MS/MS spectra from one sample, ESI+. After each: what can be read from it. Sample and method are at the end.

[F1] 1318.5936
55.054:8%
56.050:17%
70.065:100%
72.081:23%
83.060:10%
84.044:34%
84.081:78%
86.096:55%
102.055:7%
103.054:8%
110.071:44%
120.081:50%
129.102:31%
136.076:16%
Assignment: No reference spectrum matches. No confident formula. Fragments with one fitting formula: 136.076 C8H10NO+, 129.102 C6H13N2O+, 120.081 C8H10N+, 110.071 C5H8N3+, 103.054 C8H7+, 102.055 C4H8NO2+, 86.096 C5H12N+, 84.081 C5H10N+, 84.044 C4H6NO+, 83.060 C4H7N2+, 72.081 C4H10N+, 70.065 C4H8N+, 56.050 C3H6N+, 55.054 C4H7+. Possible markers: 136.076 (tyrosine immonium), 120.081 (phenylalanine immonium), 110.071 (histidine immonium). Eluted at 4.8 min.

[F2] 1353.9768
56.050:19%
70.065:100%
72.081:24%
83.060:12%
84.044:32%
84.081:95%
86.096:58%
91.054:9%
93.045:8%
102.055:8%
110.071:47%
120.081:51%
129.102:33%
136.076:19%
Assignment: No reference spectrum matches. No confident formula. Fragments with one fitting formula: 136.076 C8H10NO+, 129.102 C6H13N2O+, 120.081 C8H10N+, 110.071 C5H8N3+, 102.055 C4H8NO2+, 93.045 C5H5N2+, 91.054 C7H7+, 86.096 C5H12N+, 84.081 C5H10N+, 84.044 C4H6NO+, 83.060 C4H7N2+, 72.081 C4H10N+, 70.065 C4H8N+, 56.050 C3H6N+. Possible markers: 136.076 (tyrosine immonium), 120.081 (phenylalanine immonium), 110.071 (histidine immonium). Eluted at 5.0 min.

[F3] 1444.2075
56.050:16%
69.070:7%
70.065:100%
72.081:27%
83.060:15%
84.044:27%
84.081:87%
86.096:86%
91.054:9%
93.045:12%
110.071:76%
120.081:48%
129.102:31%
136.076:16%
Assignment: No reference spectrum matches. No confident formula. Fragments with one fitting formula: 136.076 C8H10NO+, 129.102 C6H13N2O+, 120.081 C8H10N+, 110.071 C5H8N3+, 93.045 C5H5N2+, 91.054 C7H7+, 86.096 C5H12N+, 84.081 C5H10N+, 84.044 C4H6NO+, 83.060 C4H7N2+, 72.081 C4H10N+, 70.065 C4H8N+, 69.070 C5H9+, 56.050 C3H6N+. Possible markers: 136.076 (tyrosine immonium), 120.081 (phenylalanine immonium), 110.071 (histidine immonium). Eluted at 4.7 min.

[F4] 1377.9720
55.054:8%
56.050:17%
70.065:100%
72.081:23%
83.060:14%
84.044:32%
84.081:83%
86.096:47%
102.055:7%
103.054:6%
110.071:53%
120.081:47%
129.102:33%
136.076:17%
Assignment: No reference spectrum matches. No confident formula. Fragments with one fitting formula: 136.076 C8H10NO+, 129.102 C6H13N2O+, 120.081 C8H10N+, 110.071 C5H8N3+, 103.054 C8H7+, 102.055 C4H8NO2+, 86.096 C5H12N+, 84.081 C5H10N+, 84.044 C4H6NO+, 83.060 C4H7N2+, 72.081 C4H10N+, 70.065 C4H8N+, 56.050 C3H6N+, 55.054 C4H7+. Possible markers: 136.076 (tyrosine immonium), 120.081 (phenylalanine immonium), 110.071 (histidine immonium). Eluted at 5.1 min.

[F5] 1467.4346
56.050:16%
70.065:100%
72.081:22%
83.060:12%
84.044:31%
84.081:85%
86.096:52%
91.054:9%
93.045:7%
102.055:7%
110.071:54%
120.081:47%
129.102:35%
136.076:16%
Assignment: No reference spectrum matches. No confident formula. Fragments with one fitting formula: 136.076 C8H10NO+, 129.102 C6H13N2O+, 120.081 C8H10N+, 110.071 C5H8N3+, 102.055 C4H8NO2+, 93.045 C5H5N2+, 91.054 C7H7+, 86.096 C5H12N+, 84.081 C5H10N+, 84.044 C4H6NO+, 83.060 C4H7N2+, 72.081 C4H10N+, 70.065 C4H8N+, 56.050 C3H6N+. Possible markers: 136.076 (tyrosine immonium), 120.081 (phenylalanine immonium), 110.071 (histidine immonium). Eluted at 5.0 min.

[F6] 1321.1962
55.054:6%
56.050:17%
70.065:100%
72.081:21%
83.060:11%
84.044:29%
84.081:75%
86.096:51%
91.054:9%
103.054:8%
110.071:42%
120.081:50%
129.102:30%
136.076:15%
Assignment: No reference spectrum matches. No confident formula. Fragments with one fitting formula: 136.076 C8H10NO+, 129.102 C6H13N2O+, 120.081 C8H10N+, 110.071 C5H8N3+, 103.054 C8H7+, 91.054 C7H7+, 86.096 C5H12N+, 84.081 C5H10N+, 84.044 C4H6NO+, 83.060 C4H7N2+, 72.081 C4H10N+, 70.065 C4H8N+, 56.050 C3H6N+, 55.054 C4H7+. Possible markers: 120.081 (phenylalanine immonium), 110.071 (histidine immonium), 86.096 (leucine or isoleucine immonium). Eluted at 5.1 min.

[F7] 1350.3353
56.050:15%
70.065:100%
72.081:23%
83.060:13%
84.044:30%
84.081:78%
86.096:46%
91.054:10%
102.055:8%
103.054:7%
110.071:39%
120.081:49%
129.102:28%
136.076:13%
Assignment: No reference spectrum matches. No confident formula. Fragments with one fitting formula: 136.076 C8H10NO+, 129.102 C6H13N2O+, 120.081 C8H10N+, 110.071 C5H8N3+, 103.054 C8H7+, 102.055 C4H8NO2+, 91.054 C7H7+, 86.096 C5H12N+, 84.081 C5H10N+, 84.044 C4H6NO+, 83.060 C4H7N2+, 72.081 C4H10N+, 70.065 C4H8N+, 56.050 C3H6N+. Possible markers: 120.081 (phenylalanine immonium), 110.071 (histidine immonium), 86.096 (leucine or isoleucine immonium). Eluted at 5.0 min.

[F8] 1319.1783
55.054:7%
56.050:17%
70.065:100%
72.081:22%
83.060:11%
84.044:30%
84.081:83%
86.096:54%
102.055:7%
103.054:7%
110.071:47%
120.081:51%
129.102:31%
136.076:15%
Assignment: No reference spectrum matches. No confident formula. Fragments with one fitting formula: 136.076 C8H10NO+, 129.102 C6H13N2O+, 120.081 C8H10N+, 110.071 C5H8N3+, 103.054 C8H7+, 102.055 C4H8NO2+, 86.096 C5H12N+, 84.081 C5H10N+, 84.044 C4H6NO+, 83.060 C4H7N2+, 72.081 C4H10N+, 70.065 C4H8N+, 56.050 C3H6N+, 55.054 C4H7+. Possible markers: 136.076 (tyrosine immonium), 120.081 (phenylalanine immonium), 110.071 (histidine immonium). Eluted at 4.9 min.

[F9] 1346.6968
56.050:15% [C3H6N+]
70.065:100% [C4H8N+]
72.081:24% [C4H10N+]
83.060:11% [C4H7N2+]
84.044:32% [C4H6NO+]
84.081:83% [C5H10N+]
86.096:60% [C5H12N+]
93.044:6% [C5H5N2+]
101.071:7% [C4H9N2O+]
103.054:7% [C8H7+]
110.071:47% [C5H8N3+]
120.081:52% [C8H10N+]
129.102:32% [C6H13N2O+]
136.076:18% [C8H10NO+]
Assignment: Best ion formula, uncertain: C60H96N15O20+. This ion alone may not settle the call. Eluted at 5.1 min.

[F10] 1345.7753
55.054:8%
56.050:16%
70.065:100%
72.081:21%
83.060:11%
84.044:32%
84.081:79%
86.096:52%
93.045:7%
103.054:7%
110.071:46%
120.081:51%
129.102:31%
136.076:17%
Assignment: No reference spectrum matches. No confident formula. Fragments with one fitting formula: 136.076 C8H10NO+, 129.102 C6H13N2O+, 120.081 C8H10N+, 110.071 C5H8N3+, 103.054 C8H7+, 93.045 C5H5N2+, 86.096 C5H12N+, 84.081 C5H10N+, 84.044 C4H6NO+, 83.060 C4H7N2+, 72.081 C4H10N+, 70.065 C4H8N+, 56.050 C3H6N+, 55.054 C4H7+. Possible markers: 136.076 (tyrosine immonium), 120.081 (phenylalanine immonium), 110.071 (histidine immonium). Eluted at 4.8 min.

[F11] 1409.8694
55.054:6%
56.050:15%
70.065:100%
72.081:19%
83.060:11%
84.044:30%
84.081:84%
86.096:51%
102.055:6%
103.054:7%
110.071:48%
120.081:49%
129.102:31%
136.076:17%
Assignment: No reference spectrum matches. No confident formula. Fragments with one fitting formula: 136.076 C8H10NO+, 129.102 C6H13N2O+, 120.081 C8H10N+, 110.071 C5H8N3+, 103.054 C8H7+, 102.055 C4H8NO2+, 86.096 C5H12N+, 84.081 C5H10N+, 84.044 C4H6NO+, 83.060 C4H7N2+, 72.081 C4H10N+, 70.065 C4H8N+, 56.050 C3H6N+, 55.054 C4H7+. Possible markers: 136.076 (tyrosine immonium), 120.081 (phenylalanine immonium), 110.071 (histidine immonium). Eluted at 4.8 min.

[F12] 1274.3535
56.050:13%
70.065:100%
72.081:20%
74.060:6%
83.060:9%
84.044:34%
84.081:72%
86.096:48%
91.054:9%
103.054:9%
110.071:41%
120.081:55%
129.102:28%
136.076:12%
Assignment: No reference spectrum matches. No confident formula. Fragments with one fitting formula: 136.076 C8H10NO+, 129.102 C6H13N2O+, 120.081 C8H10N+, 110.071 C5H8N3+, 103.054 C8H7+, 91.054 C7H7+, 86.096 C5H12N+, 84.081 C5H10N+, 84.044 C4H6NO+, 83.060 C4H7N2+, 74.060 C3H8NO+, 72.081 C4H10N+, 70.065 C4H8N+, 56.050 C3H6N+. Possible markers: 120.081 (phenylalanine immonium), 110.071 (histidine immonium), 86.096 (leucine or isoleucine immonium). Eluted at 5.0 min.

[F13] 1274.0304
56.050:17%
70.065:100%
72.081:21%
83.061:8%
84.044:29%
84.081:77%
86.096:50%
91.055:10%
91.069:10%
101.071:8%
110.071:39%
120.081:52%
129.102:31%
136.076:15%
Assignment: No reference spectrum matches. No confident formula. Fragments with one fitting formula: 136.076 C8H10NO+, 129.102 C6H13N2O+, 120.081 C8H10N+, 110.071 C5H8N3+, 101.071 C4H9N2O+, 91.055 C7H7+, 86.096 C5H12N+, 84.081 C5H10N+, 84.044 C4H6NO+, 83.061 C4H7N2+, 72.081 C4H10N+, 70.065 C4H8N+, 56.050 C3H6N+. Possible markers: 136.076 (tyrosine immonium), 120.081 (phenylalanine immonium), 110.071 (histidine immonium). Eluted at 5.1 min.

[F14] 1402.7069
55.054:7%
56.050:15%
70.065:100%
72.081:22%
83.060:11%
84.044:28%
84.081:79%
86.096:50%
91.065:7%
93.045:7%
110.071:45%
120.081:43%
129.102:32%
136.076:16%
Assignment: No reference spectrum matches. No confident formula. Fragments with one fitting formula: 136.076 C8H10NO+, 129.102 C6H13N2O+, 120.081 C8H10N+, 110.071 C5H8N3+, 93.045 C5H5N2+, 86.096 C5H12N+, 84.081 C5H10N+, 84.044 C4H6NO+, 83.060 C4H7N2+, 72.081 C4H10N+, 70.065 C4H8N+, 56.050 C3H6N+, 55.054 C4H7+. Possible markers: 136.076 (tyrosine immonium), 120.081 (phenylalanine immonium), 110.071 (histidine immonium). Eluted at 5.1 min.

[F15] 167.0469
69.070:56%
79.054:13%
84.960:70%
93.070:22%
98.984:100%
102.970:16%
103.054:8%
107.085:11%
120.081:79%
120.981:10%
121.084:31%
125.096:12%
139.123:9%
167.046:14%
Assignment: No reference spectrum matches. No confident formula. Neutral losses: C5H8 to 98.984, H3PO4 to 69.070. Fragments with one fitting formula: 103.054 C8H7+, 79.054 C6H7+, 69.070 C5H9+. Eluted at 4.7 min.

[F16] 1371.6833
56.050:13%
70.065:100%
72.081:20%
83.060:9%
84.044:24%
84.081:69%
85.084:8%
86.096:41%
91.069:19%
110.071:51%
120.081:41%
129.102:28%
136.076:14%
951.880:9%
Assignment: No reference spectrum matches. No confident formula. Fragments with one fitting formula: 129.102 C6H13N2O+, 120.081 C8H10N+, 110.071 C5H8N3+, 86.096 C5H12N+, 84.081 C5H10N+, 84.044 C4H6NO+, 83.060 C4H7N2+, 72.081 C4H10N+, 70.065 C4H8N+, 56.050 C3H6N+. Possible markers: 120.081 (phenylalanine immonium), 110.071 (histidine immonium), 86.096 (leucine or isoleucine immonium). Eluted at 4.8 min.

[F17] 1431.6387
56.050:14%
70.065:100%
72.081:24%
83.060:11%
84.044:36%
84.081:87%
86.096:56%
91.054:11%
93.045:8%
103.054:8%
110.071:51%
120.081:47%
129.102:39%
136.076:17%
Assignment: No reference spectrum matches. No confident formula. Fragments with one fitting formula: 136.076 C8H10NO+, 129.102 C6H13N2O+, 120.081 C8H10N+, 110.071 C5H8N3+, 103.054 C8H7+, 93.045 C5H5N2+, 91.054 C7H7+, 86.096 C5H12N+, 84.081 C5H10N+, 84.044 C4H6NO+, 83.060 C4H7N2+, 72.081 C4H10N+, 70.065 C4H8N+, 56.050 C3H6N+. Possible markers: 136.076 (tyrosine immonium), 120.081 (phenylalanine immonium), 110.071 (histidine immonium). Eluted at 4.9 min.

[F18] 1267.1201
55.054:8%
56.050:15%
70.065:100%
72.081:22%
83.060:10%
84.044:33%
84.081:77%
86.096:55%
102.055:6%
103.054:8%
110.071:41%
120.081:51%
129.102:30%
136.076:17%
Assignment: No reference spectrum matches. No confident formula. Fragments with one fitting formula: 136.076 C8H10NO+, 129.102 C6H13N2O+, 120.081 C8H10N+, 110.071 C5H8N3+, 103.054 C8H7+, 102.055 C4H8NO2+, 86.096 C5H12N+, 84.081 C5H10N+, 84.044 C4H6NO+, 83.060 C4H7N2+, 72.081 C4H10N+, 70.065 C4H8N+, 56.050 C3H6N+, 55.054 C4H7+. Possible markers: 136.076 (tyrosine immonium), 120.081 (phenylalanine immonium), 110.071 (histidine immonium). Eluted at 4.9 min.

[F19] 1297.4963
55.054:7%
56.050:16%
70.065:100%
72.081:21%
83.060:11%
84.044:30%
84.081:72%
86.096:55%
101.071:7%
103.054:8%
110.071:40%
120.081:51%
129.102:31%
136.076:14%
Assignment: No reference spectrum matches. No confident formula. Fragments with one fitting formula: 136.076 C8H10NO+, 129.102 C6H13N2O+, 120.081 C8H10N+, 110.071 C5H8N3+, 103.054 C8H7+, 101.071 C4H9N2O+, 86.096 C5H12N+, 84.081 C5H10N+, 84.044 C4H6NO+, 83.060 C4H7N2+, 72.081 C4H10N+, 70.065 C4H8N+, 56.050 C3H6N+, 55.054 C4H7+. Possible markers: 120.081 (phenylalanine immonium), 110.071 (histidine immonium), 86.096 (leucine or isoleucine immonium). Eluted at 4.8 min.

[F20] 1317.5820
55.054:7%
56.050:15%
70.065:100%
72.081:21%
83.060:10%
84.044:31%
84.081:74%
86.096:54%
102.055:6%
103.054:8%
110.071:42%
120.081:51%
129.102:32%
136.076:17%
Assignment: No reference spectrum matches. No confident formula. Fragments with one fitting formula: 136.076 C8H10NO+, 129.102 C6H13N2O+, 120.081 C8H10N+, 110.071 C5H8N3+, 103.054 C8H7+, 102.055 C4H8NO2+, 86.096 C5H12N+, 84.081 C5H10N+, 84.044 C4H6NO+, 83.060 C4H7N2+, 72.081 C4H10N+, 70.065 C4H8N+, 56.050 C3H6N+, 55.054 C4H7+. Possible markers: 136.076 (tyrosine immonium), 120.081 (phenylalanine immonium), 110.071 (histidine immonium). Eluted at 4.9 min.

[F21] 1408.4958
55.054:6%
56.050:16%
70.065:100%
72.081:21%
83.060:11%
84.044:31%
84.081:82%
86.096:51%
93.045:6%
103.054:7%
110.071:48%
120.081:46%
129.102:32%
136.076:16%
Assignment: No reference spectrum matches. No confident formula. Fragments with one fitting formula: 136.076 C8H10NO+, 129.102 C6H13N2O+, 120.081 C8H10N+, 110.071 C5H8N3+, 103.054 C8H7+, 93.045 C5H5N2+, 86.096 C5H12N+, 84.081 C5H10N+, 84.044 C4H6NO+, 83.060 C4H7N2+, 72.081 C4H10N+, 70.065 C4H8N+, 56.050 C3H6N+, 55.054 C4H7+. Possible markers: 136.076 (tyrosine immonium), 120.081 (phenylalanine immonium), 110.071 (histidine immonium). Eluted at 4.8 min.

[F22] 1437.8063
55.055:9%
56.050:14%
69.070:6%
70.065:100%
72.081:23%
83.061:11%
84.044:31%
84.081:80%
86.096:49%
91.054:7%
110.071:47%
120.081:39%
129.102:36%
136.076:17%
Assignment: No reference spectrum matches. No confident formula. Fragments with one fitting formula: 136.076 C8H10NO+, 129.102 C6H13N2O+, 120.081 C8H10N+, 110.071 C5H8N3+, 91.054 C7H7+, 86.096 C5H12N+, 84.081 C5H10N+, 84.044 C4H6NO+, 83.061 C4H7N2+, 72.081 C4H10N+, 70.065 C4H8N+, 69.070 C5H9+, 56.050 C3H6N+, 55.055 C4H7+. Possible markers: 136.076 (tyrosine immonium), 120.081 (phenylalanine immonium), 110.071 (histidine immonium). Eluted at 5.1 min.

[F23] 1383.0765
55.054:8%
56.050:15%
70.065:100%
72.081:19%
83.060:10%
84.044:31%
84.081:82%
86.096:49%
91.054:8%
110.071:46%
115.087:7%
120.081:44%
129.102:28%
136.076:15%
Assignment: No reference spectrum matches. No confident formula. Fragments with one fitting formula: 136.076 C8H10NO+, 129.102 C6H13N2O+, 120.081 C8H10N+, 115.087 C5H11N2O+, 110.071 C5H8N3+, 91.054 C7H7+, 86.096 C5H12N+, 84.081 C5H10N+, 84.044 C4H6NO+, 83.060 C4H7N2+, 72.081 C4H10N+, 70.065 C4H8N+, 56.050 C3H6N+, 55.054 C4H7+. Possible markers: 120.081 (phenylalanine immonium), 110.071 (histidine immonium), 86.096 (leucine or isoleucine immonium). Eluted at 4.9 min.

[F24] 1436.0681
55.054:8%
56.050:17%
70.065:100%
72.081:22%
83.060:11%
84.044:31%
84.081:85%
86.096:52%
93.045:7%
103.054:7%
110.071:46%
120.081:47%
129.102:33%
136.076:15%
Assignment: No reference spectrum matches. No confident formula. Fragments with one fitting formula: 136.076 C8H10NO+, 129.102 C6H13N2O+, 120.081 C8H10N+, 110.071 C5H8N3+, 103.054 C8H7+, 93.045 C5H5N2+, 86.096 C5H12N+, 84.081 C5H10N+, 84.044 C4H6NO+, 83.060 C4H7N2+, 72.081 C4H10N+, 70.065 C4H8N+, 56.050 C3H6N+, 55.054 C4H7+. Possible markers: 120.081 (phenylalanine immonium), 110.071 (histidine immonium), 86.096 (leucine or isoleucine immonium). Eluted at 4.9 min.

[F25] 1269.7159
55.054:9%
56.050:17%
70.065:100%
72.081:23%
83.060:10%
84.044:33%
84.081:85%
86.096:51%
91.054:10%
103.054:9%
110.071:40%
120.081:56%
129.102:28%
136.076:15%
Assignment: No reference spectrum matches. No confident formula. Fragments with one fitting formula: 136.076 C8H10NO+, 129.102 C6H13N2O+, 120.081 C8H10N+, 110.071 C5H8N3+, 103.054 C8H7+, 91.054 C7H7+, 86.096 C5H12N+, 84.081 C5H10N+, 84.044 C4H6NO+, 83.060 C4H7N2+, 72.081 C4H10N+, 70.065 C4H8N+, 56.050 C3H6N+, 55.054 C4H7+. Possible markers: 120.081 (phenylalanine immonium), 110.071 (histidine immonium), 86.096 (leucine or isoleucine immonium). Eluted at 5.1 min.

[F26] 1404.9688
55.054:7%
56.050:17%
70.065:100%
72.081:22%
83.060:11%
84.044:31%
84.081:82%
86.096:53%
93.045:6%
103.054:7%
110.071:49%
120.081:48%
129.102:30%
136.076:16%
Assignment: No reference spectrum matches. No confident formula. Fragments with one fitting formula: 136.076 C8H10NO+, 129.102 C6H13N2O+, 120.081 C8H10N+, 110.071 C5H8N3+, 103.054 C8H7+, 93.045 C5H5N2+, 86.096 C5H12N+, 84.081 C5H10N+, 84.044 C4H6NO+, 83.060 C4H7N2+, 72.081 C4H10N+, 70.065 C4H8N+, 56.050 C3H6N+, 55.054 C4H7+. Possible markers: 136.076 (tyrosine immonium), 120.081 (phenylalanine immonium), 110.071 (histidine immonium). Eluted at 4.7 min.

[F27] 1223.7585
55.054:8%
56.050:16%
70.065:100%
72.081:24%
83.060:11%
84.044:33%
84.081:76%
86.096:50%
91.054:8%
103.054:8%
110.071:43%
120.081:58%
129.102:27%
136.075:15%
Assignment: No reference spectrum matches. No confident formula. Fragments with one fitting formula: 136.075 C8H10NO+, 129.102 C6H13N2O+, 120.081 C8H10N+, 110.071 C5H8N3+, 103.054 C8H7+, 91.054 C7H7+, 86.096 C5H12N+, 84.081 C5H10N+, 84.044 C4H6NO+, 83.060 C4H7N2+, 72.081 C4H10N+, 70.065 C4H8N+, 56.050 C3H6N+, 55.054 C4H7+. Possible markers: 136.075 (tyrosine immonium), 120.081 (phenylalanine immonium), 110.071 (histidine immonium). Eluted at 4.7 min.

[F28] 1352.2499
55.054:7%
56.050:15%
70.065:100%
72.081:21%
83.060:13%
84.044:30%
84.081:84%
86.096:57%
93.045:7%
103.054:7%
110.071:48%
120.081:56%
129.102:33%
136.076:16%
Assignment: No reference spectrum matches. No confident formula. Fragments with one fitting formula: 136.076 C8H10NO+, 129.102 C6H13N2O+, 120.081 C8H10N+, 110.071 C5H8N3+, 103.054 C8H7+, 93.045 C5H5N2+, 86.096 C5H12N+, 84.081 C5H10N+, 84.044 C4H6NO+, 83.060 C4H7N2+, 72.081 C4H10N+, 70.065 C4H8N+, 56.050 C3H6N+, 55.054 C4H7+. Possible markers: 136.076 (tyrosine immonium), 120.081 (phenylalanine immonium), 110.071 (histidine immonium). Eluted at 5.0 min.

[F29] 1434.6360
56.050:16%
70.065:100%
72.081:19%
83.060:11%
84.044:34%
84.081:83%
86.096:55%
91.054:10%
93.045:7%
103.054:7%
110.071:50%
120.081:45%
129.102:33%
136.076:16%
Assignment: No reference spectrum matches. No confident formula. Fragments with one fitting formula: 136.076 C8H10NO+, 129.102 C6H13N2O+, 120.081 C8H10N+, 110.071 C5H8N3+, 103.054 C8H7+, 93.045 C5H5N2+, 91.054 C7H7+, 86.096 C5H12N+, 84.081 C5H10N+, 84.044 C4H6NO+, 83.060 C4H7N2+, 72.081 C4H10N+, 70.065 C4H8N+, 56.050 C3H6N+. Possible markers: 136.076 (tyrosine immonium), 120.081 (phenylalanine immonium), 110.071 (histidine immonium). Eluted at 5.1 min.

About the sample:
Source: Mus musculus
Instrument: Q Exactive
Material: blood serum
Genotype: wild type
Extract: 70% methanol
Data set: BAAT knockout mouse metabolome
